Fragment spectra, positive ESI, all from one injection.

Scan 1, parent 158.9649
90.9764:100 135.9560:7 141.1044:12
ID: Probably not a sample metabolite as such: salt cluster ion, C2H2O4Na3+. This scan alone may not settle the call. RT = 13.4 min

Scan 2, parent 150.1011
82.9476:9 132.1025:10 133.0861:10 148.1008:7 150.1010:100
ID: Composition C8H12N3+; not identified further. This scan alone may not settle the call. RT = 13.4 min

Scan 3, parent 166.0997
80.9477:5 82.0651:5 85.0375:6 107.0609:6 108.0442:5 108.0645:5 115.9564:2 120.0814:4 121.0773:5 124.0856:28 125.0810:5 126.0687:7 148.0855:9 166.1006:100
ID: Neutral losses: CH3NO to 121.0773. Fragments with one fitting formula: 120.0814 C8H10N+. RT = 13.5 min

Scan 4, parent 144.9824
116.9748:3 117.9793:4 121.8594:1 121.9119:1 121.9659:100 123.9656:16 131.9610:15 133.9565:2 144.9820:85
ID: Reads as inorganic or metal-containing ion. RT = 13.5 min

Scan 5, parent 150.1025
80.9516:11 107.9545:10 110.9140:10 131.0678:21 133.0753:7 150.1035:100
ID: Tentative composition C8H12N3+. This scan alone may not settle the call. RT = 13.5 min

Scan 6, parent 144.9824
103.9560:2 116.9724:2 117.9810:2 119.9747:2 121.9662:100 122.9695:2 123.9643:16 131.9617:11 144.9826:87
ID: Reads as inorganic or metal-containing ion. RT = 13.5 min

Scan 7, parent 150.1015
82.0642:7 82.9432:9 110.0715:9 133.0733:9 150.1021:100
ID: Tentative composition C8H12N3+. RT = 13.5 min

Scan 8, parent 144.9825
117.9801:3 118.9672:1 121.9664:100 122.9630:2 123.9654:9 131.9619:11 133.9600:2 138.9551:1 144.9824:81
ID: Reads as inorganic or metal-containing ion. This scan alone may not settle the call. RT = 13.5 min

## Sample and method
Organism or sample type: Citrus sinensis
Mass spectrometer: maXis 4G
Preparation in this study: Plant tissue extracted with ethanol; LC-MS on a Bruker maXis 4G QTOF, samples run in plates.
Health: Sick
Strain: Ruby Red
Material: Leaf
Genotype: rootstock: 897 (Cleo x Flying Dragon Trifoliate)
Hlb disease rating: 4
Study: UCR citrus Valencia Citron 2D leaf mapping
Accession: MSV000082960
